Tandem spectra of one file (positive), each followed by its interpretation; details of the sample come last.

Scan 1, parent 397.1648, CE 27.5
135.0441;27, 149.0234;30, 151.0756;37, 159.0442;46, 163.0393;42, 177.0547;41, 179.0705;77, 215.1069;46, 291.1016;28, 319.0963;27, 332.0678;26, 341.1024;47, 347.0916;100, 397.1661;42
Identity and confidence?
Composition C23H25O6+; not identified further. Estimated probability 1.00.
Assigned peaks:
397.1661 = precursor
341.1024 = C19H17O6+
319.0963 = C20H15O4+
291.1016 = C19H15O3+
215.1069 = C14H15O2+
179.0705 = C10H11O3+
177.0547 = C10H9O3+
163.0393 = C9H7O3+
159.0442 = C10H7O2+
151.0756 = C9H11O2+
149.0234 = C8H5O3+
135.0441 = C8H7O2+

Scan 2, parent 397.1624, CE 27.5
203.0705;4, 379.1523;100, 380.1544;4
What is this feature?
Tentative composition C21H26NaO6+. Estimated probability 0.70.
Assigned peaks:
379.1523 = C21H24NaO5+
203.0705 = C12H11O3+

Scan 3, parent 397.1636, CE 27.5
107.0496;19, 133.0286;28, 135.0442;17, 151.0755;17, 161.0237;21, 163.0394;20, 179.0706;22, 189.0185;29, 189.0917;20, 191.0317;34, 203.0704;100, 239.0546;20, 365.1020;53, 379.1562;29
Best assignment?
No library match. No confident formula. By mass alone: 151.0755 C9H11O2+, 107.0496 C7H7O+.

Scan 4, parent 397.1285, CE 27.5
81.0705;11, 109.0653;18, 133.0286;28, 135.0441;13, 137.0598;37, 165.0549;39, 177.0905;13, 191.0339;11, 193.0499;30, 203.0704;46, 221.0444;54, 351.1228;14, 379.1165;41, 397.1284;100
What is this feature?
Tentatively COC1=CC2(OCC3Oc4c(ccc5c4C=CC(C)(C)O5)C(=O)C32)C(=O)CC1=O or a related isomer (C22H20O7, [M+H]+). Estimated probability 0.50.
Candidates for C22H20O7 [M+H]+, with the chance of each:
0.18 COC1=CC2(OCC3Oc4c(ccc5c4C=CC(C)(C)O5)C(=O)C32)C(=O)CC1=O
0.82 none of these
Assigned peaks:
397.1284 = precursor
351.1228 = C21H19O5+
221.0444 = C11H9O5+
203.0704 = C12H11O3+
193.0499 = C10H9O4+
191.0339 = C10H7O4+
177.0905 = C11H13O2+
165.0549 = C9H9O3+
137.0598 = C8H9O2+
135.0441 = C8H7O2+
133.0286 = C8H5O2+
109.0653 = C7H9O+
81.0705 = C6H9+

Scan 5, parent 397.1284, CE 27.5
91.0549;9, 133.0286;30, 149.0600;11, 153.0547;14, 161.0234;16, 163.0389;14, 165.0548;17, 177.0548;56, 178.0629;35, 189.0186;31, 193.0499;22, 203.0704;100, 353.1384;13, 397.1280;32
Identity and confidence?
C22H21O7+; most likely C22H20O7 as [M+H]+. No structure assigned. Estimated probability 0.82.
Assigned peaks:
397.1280 = precursor
353.1384 = C21H21O5+
203.0704 = C12H11O3+
193.0499 = C10H9O4+
178.0629 = C10H10O3+•
177.0548 = C10H9O3+
165.0548 = C9H9O3+
163.0389 = C9H7O3+
161.0234 = C9H5O3+
153.0547 = C8H9O3+
149.0600 = C9H9O2+
133.0286 = C8H5O2+
91.0549 = C7H7+

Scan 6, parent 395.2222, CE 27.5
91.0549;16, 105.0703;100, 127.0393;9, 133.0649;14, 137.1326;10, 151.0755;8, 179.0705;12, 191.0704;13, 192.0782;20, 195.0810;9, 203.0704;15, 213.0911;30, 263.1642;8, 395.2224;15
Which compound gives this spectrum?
C25H31O4+; most likely C25H30O4 as [M+H]+. No structure assigned. Estimated probability 0.81.
Assigned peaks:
395.2224 = precursor
263.1642 = C16H23O3+
213.0911 = C14H13O2+
203.0704 = C12H11O3+
195.0810 = C14H11O+
192.0782 = C11H12O3+•
191.0704 = C11H11O3+
179.0705 = C10H11O3+
151.0755 = C9H11O2+
137.1326 = C10H17+
133.0649 = C9H9O+
127.0393 = C6H7O3+
105.0703 = C8H9+
91.0549 = C7H7+

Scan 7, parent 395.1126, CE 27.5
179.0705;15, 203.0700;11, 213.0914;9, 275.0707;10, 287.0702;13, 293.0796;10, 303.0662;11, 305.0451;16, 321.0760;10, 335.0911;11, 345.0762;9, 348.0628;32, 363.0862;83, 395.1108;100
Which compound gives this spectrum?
C22H19O7+; most likely C22H18O7 as [M+H]+. No structure assigned. Estimated probability 0.75.
Assigned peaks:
395.1108 = precursor
363.0862 = C21H15O6+
348.0628 = C20H12O6+•
345.0762 = C21H13O5+
335.0911 = C20H15O5+
321.0760 = C19H13O5+
303.0662 = C19H11O4+
287.0702 = C19H11O3+
275.0707 = C18H11O3+
213.0914 = C14H13O2+
203.0700 = C12H11O3+
179.0705 = C10H11O3+

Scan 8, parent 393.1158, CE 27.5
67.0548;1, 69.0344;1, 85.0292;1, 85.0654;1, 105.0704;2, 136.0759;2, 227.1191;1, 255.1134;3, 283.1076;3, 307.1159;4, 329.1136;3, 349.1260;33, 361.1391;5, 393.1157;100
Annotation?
C17H22NaO9+; most likely C17H22O9 as [M+Na]+. No structure assigned. Estimated probability 0.88.
Candidates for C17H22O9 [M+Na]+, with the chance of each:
0.21 O=C(O)CC(=O)OCC1OC(OCCc2ccccc2)C(O)C(O)C1O (in silico)
0.79 none of these
Assigned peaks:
393.1157 = precursor
349.1260 = C16H22NaO7+
307.1159 = C14H20NaO6+
105.0704 = C8H9+

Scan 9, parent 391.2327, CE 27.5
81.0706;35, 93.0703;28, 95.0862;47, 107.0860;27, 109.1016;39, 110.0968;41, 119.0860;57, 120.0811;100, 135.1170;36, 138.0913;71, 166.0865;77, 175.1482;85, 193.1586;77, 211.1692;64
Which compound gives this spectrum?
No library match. No confident formula. Mass differences fit C6H12O6 to 211.1692. By mass alone: 166.0865 C9H12NO2+, 138.0913 C8H12NO+, 135.1170 C10H15+, 120.0811 C8H10N+, 119.0860 C9H11+, 110.0968 C7H12N+, 109.1016 C8H13+, 107.0860 C8H11+, 93.0703 C7H9+. Possible markers: 120.0811 (phenylalanine immonium).

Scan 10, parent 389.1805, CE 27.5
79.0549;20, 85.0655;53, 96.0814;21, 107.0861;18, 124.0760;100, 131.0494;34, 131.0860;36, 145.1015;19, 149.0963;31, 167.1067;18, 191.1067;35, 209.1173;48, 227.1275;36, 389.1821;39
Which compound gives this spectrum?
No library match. No confident formula. Mass differences fit C6H10O5 to 227.1275, C6H12O6 to 209.1173. By mass alone: 149.0963 C10H13O+, 145.1015 C11H13+, 131.0860 C10H11+, 124.0760 C7H10NO+, 107.0861 C8H11+.

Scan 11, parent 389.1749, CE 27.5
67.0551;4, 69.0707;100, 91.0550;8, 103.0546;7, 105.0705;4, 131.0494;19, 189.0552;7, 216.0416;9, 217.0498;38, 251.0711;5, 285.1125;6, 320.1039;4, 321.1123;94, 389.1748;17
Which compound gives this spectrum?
Tentative composition C25H25O4+. Estimated probability 0.59.
Assigned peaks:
389.1748 = precursor
321.1123 = C20H17O4+
285.1125 = C17H17O4+
251.0711 = C16H11O3+
217.0498 = C12H9O4+
189.0552 = C11H9O3+
131.0494 = C9H7O+
105.0705 = C8H9+
103.0546 = C8H7+
91.0550 = C7H7+
69.0707 = C5H9+

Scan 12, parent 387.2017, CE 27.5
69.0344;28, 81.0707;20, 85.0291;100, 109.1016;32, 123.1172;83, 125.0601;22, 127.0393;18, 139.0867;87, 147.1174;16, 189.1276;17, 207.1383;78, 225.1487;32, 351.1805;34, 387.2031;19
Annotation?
C19H31O8+; most likely C19H30O8 as [M+H]+. No structure assigned. Estimated probability 0.80.
Candidates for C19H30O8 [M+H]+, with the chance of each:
0.16 CC(=O)C=C(O)C1=C(C)CC(OC2OC(CO)C(O)C(O)C2O)CC1(C)C
0.04 CC(=O)C=CC12OC1(C)CC(OC1OC(CO)C(O)C(O)C1O)CC2(C)C
0.80 none of these
Assigned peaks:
387.2031 = precursor
351.1805 = C19H27O6+
225.1487 = C13H21O3+
207.1383 = C13H19O2+
189.1276 = C13H17O+
147.1174 = C11H15+
127.0393 = C6H7O3+
125.0601 = C7H9O2+
123.1172 = C9H15+
109.1016 = C8H13+
85.0291 = C4H5O2+
81.0707 = C6H9+
69.0344 = C4H5O+

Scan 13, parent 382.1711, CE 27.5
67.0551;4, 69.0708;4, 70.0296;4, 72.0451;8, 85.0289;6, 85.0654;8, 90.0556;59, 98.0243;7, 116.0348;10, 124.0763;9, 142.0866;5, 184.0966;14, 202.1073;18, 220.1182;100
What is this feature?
Tentatively CC(C)(COC1OC(CO)C(O)C(O)C1O)C(O)C(=O)NCCC(=O)O or a related isomer (C15H27NO10, [M+H]+). Class: Fatty Acyls. Estimated probability 0.67.
Candidates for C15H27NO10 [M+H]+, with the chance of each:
0.23 CC(C)(COC1OC(CO)C(O)C(O)C1O)C(O)C(=O)NCCC(=O)O
0.77 none of these
Assigned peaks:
220.1182 = C9H18NO5+
202.1073 = C9H16NO4+
184.0966 = C9H14NO3+
142.0866 = C7H12NO2+
124.0763 = C7H10NO+
116.0348 = C4H6NO3+
98.0243 = C4H4NO2+
90.0556 = C3H8NO2+
85.0654 = C5H9O+
85.0289 = C4H5O2+
72.0451 = C3H6NO+
70.0296 = C3H4NO+
67.0551 = C5H7+

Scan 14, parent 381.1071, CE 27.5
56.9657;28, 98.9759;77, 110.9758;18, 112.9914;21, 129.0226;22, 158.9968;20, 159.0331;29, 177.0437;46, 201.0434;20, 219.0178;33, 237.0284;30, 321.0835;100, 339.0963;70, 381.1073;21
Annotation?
Reads as calcium adduct ion (CaC10H28NO9Cl+). Estimated probability 0.64.

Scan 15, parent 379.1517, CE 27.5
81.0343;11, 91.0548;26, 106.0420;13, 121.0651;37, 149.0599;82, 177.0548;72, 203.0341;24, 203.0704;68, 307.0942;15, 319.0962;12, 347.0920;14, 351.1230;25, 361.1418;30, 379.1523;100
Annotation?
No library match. Tentative formulas, best first: C16H28O8P+ (score 0.76, explains 63%); C21H24NaO5+ (score 0.23, explains 63%). Top candidate: [M+H]+ of C16H27O8P. Assuming C16H28O8P+: peaks explained: 361.1418 C16H26O7P+, 307.0942 C12H20O7P+, 203.0704 C12H11O3+, 203.0341 C11H7O4+, 177.0548 C10H9O3+, 149.0599 C9H9O2+, 121.0651 C8H9O+, 91.0548 C7H7+, 81.0343 C5H5O+. Mass differences fit H2O to 361.1418.

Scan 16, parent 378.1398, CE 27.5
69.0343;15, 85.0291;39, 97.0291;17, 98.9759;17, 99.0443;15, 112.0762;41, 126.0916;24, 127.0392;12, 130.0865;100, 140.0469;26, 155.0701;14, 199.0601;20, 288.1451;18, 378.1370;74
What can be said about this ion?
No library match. No confident formula. By mass alone: 155.0701 C8H11O3+, 130.0865 C6H12NO2+, 127.0392 C6H7O3+, 126.0916 C7H12NO+, 112.0762 C6H10NO+, 99.0443 C5H7O2+.

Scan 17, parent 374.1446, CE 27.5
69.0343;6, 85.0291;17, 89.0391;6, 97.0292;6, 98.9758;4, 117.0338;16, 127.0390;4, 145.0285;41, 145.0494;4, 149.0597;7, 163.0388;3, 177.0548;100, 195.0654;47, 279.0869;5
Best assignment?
Tentatively COc1cc(C=CC(=O)O)ccc1OC1OC(CO)C(O)C(O)C1O or a related isomer (C16H20O9, [M+NH4]+). Class: Organooxygen compounds. Estimated probability 0.60.
Candidates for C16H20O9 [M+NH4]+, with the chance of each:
0.60 COc1cc(C=CC(=O)O)ccc1OC1OC(CO)C(O)C(O)C1O
0.12 Feruloyl Hexoside, COc1cc(C=CC(=O)OC2OC(CO)C(O)C(O)C2O)ccc1O
0.28 none of these
Assigned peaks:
279.0869 = C14H15O6+
195.0654 = C10H11O4+
177.0548 = C10H9O3+
149.0597 = C9H9O2+
145.0494 = C6H9O4+
145.0285 = C9H5O2+
127.0390 = C6H7O3+
117.0338 = C8H5O+
97.0292 = C5H5O2+
89.0391 = C7H5+
85.0291 = C4H5O2+
69.0343 = C4H5O+

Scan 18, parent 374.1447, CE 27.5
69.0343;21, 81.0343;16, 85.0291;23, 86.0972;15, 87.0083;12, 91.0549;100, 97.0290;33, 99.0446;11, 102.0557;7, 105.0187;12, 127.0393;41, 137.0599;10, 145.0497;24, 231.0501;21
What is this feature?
Tentatively O=C(O)CC(=O)OCC1OC(OCc2ccccc2)C(O)C(O)C1O or a related isomer (C16H20O9, [M+NH4]+). Class: Organooxygen compounds. Estimated probability 0.53.
Candidates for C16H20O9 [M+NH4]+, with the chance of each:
0.53 O=C(O)CC(=O)OCC1OC(OCc2ccccc2)C(O)C(O)C1O
0.47 none of these
Assigned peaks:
231.0501 = C9H11O7+
145.0497 = C6H9O4+
137.0599 = C8H9O2+
127.0393 = C6H7O3+
105.0187 = C3H5O4+
99.0446 = C5H7O2+
97.0290 = C5H5O2+
91.0549 = C7H7+
87.0083 = C3H3O3+
85.0291 = C4H5O2+
81.0343 = C5H5O+
69.0343 = C4H5O+

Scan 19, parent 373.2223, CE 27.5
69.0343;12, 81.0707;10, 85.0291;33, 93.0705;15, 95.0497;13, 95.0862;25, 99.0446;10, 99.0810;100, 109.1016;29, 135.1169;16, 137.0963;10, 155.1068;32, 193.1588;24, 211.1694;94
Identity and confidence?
C19H33O7+; most likely C19H32O7 as [M+H]+. No structure assigned. Estimated probability 0.83.
Assigned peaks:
211.1694 = C13H23O2+
193.1588 = C13H21O+
155.1068 = C9H15O2+
137.0963 = C9H13O+
135.1169 = C10H15+
109.1016 = C8H13+
99.0810 = C6H11O+
99.0446 = C5H7O2+
95.0862 = C7H11+
95.0497 = C6H7O+
93.0705 = C7H9+
85.0291 = C4H5O2+
81.0707 = C6H9+
69.0343 = C4H5O+

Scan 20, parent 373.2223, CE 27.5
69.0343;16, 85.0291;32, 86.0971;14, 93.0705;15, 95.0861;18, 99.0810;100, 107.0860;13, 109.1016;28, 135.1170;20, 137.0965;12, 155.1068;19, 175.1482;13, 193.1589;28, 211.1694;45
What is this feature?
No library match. No confident formula. Mass differences fit C6H10O5 to 211.1694, C6H12O6 to 193.1589. By mass alone: 155.1068 C9H15O2+, 137.0965 C9H13O+, 135.1170 C10H15+, 109.1016 C8H13+, 107.0860 C8H11+, 99.0810 C6H11O+, 93.0705 C7H9+.

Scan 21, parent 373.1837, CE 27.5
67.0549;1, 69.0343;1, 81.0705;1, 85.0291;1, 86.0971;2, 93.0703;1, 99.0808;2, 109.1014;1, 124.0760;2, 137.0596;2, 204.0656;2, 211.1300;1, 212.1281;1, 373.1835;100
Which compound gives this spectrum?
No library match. No confident formula. Mass differences fit C6H10O5 to 211.1300. By mass alone: 124.0760 C7H10NO+, 109.1014 C8H13+, 99.0808 C6H11O+, 93.0703 C7H9+.

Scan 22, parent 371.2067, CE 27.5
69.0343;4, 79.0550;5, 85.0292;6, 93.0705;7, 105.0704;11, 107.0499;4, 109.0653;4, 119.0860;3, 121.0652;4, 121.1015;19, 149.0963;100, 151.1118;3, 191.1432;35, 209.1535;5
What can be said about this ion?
C19H31O7+; most likely C19H30O7 as [M+H]+. No structure assigned. Estimated probability 0.75.
Assigned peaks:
209.1535 = C13H21O2+
191.1432 = C13H19O+
149.0963 = C10H13O+
121.1015 = C9H13+
105.0704 = C8H9+
93.0705 = C7H9+
85.0292 = C4H5O2+
79.0550 = C6H7+
69.0343 = C4H5O+

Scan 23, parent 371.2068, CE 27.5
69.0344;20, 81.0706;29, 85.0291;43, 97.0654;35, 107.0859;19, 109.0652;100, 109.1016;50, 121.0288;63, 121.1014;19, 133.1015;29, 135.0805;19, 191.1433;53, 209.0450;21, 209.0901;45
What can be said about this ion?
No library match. No confident formula. Mass differences fit C6H12O6 to 191.1433. By mass alone: 135.0805 C9H11O+, 133.1015 C10H13+, 121.1014 C9H13+, 109.1016 C8H13+, 109.0652 C7H9O+, 107.0859 C8H11+, 97.0654 C6H9O+.

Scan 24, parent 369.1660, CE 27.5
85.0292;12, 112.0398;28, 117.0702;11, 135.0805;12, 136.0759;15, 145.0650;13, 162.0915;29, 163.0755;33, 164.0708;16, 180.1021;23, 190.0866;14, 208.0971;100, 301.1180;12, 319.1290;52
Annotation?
C17H25N2O7+; most likely C17H24N2O7 as [M+H]+. No structure assigned. Estimated probability 0.83.
Assigned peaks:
319.1290 = C16H19N2O5+
301.1180 = C16H17N2O4+
208.0971 = C11H14NO3+
190.0866 = C11H12NO2+
180.1021 = C10H14NO2+
164.0708 = C9H10NO2+
163.0755 = C10H11O2+
162.0915 = C10H12NO+
145.0650 = C10H9O+
136.0759 = C8H10NO+
135.0805 = C9H11O+
117.0702 = C9H9+
112.0398 = C5H6NO2+
85.0292 = C4H5O2+

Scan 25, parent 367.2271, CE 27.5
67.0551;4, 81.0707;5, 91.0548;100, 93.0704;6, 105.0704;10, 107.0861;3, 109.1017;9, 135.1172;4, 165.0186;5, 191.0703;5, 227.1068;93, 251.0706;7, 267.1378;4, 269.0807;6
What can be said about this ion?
Tentatively CC(C)=CCCC1(C)Oc2cc(O)cc(CCc3ccccc3)c2CC1O or a related isomer (C24H30O3, [M+H]+). Estimated probability 0.50.
Candidates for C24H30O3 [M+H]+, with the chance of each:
0.18 CC(C)=CCCC1(C)Oc2cc(O)cc(CCc3ccccc3)c2CC1O
0.82 none of these
Assigned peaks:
227.1068 = C15H15O2+
191.0703 = C11H11O3+
109.1017 = C8H13+
105.0704 = C8H9+
93.0704 = C7H9+
91.0548 = C7H7+
81.0707 = C6H9+
67.0551 = C5H7+

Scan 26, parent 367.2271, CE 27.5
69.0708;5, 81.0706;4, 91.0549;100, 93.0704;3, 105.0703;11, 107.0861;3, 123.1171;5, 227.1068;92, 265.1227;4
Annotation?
Tentatively CC(C)=CCCC1(C)Oc2cc(O)cc(CCc3ccccc3)c2CC1O or a related isomer (C24H30O3, [M+H]+). Estimated probability 0.50.
Candidates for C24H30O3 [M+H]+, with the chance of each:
0.18 CC(C)=CCCC1(C)Oc2cc(O)cc(CCc3ccccc3)c2CC1O
0.82 none of these
Assigned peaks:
227.1068 = C15H15O2+
123.1171 = C9H15+
105.0703 = C8H9+
91.0549 = C7H7+
81.0706 = C6H9+
69.0708 = C5H9+

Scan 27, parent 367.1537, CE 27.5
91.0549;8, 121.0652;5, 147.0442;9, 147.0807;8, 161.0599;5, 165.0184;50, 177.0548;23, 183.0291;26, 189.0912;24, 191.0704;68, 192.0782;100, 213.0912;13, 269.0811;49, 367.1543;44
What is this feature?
C22H23O5+; most likely C22H22O5 as [M+H]+. No structure assigned. Estimated probability 0.82.
Assigned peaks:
367.1543 = precursor
269.0811 = C16H13O4+
213.0912 = C14H13O2+
192.0782 = C11H12O3+•
191.0704 = C11H11O3+
189.0912 = C12H13O2+
183.0291 = C8H7O5+
177.0548 = C10H9O3+
165.0184 = C8H5O4+
161.0599 = C10H9O2+
147.0807 = C10H11O+
147.0442 = C9H7O2+
121.0652 = C8H9O+
91.0549 = C7H7+

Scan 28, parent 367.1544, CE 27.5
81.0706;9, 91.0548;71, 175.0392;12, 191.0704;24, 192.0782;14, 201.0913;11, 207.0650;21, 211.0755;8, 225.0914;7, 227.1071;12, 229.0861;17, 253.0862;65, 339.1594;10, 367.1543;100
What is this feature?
C22H23O5+; most likely C22H22O5 as [M+H]+. No structure assigned. Estimated probability 0.72.
Assigned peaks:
367.1543 = precursor
339.1594 = C21H23O4+
253.0862 = C16H13O3+
229.0861 = C14H13O3+
227.1071 = C15H15O2+
225.0914 = C15H13O2+
211.0755 = C14H11O2+
207.0650 = C11H11O4+
201.0913 = C13H13O2+
192.0782 = C11H12O3+•
191.0704 = C11H11O3+
175.0392 = C10H7O3+
91.0548 = C7H7+
81.0706 = C6H9+

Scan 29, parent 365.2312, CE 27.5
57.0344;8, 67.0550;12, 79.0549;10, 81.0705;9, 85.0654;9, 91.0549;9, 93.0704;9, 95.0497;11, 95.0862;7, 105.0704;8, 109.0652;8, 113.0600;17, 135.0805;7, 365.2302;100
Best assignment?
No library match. No confident formula. By mass alone: 135.0805 C9H11O+, 113.0600 C6H9O2+, 109.0652 C7H9O+, 105.0704 C8H9+, 95.0497 C6H7O+, 93.0704 C7H9+.

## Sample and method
Organism listed for the study: Amorpha fruticosa
Mass spectrometer: Q Exactive
Title: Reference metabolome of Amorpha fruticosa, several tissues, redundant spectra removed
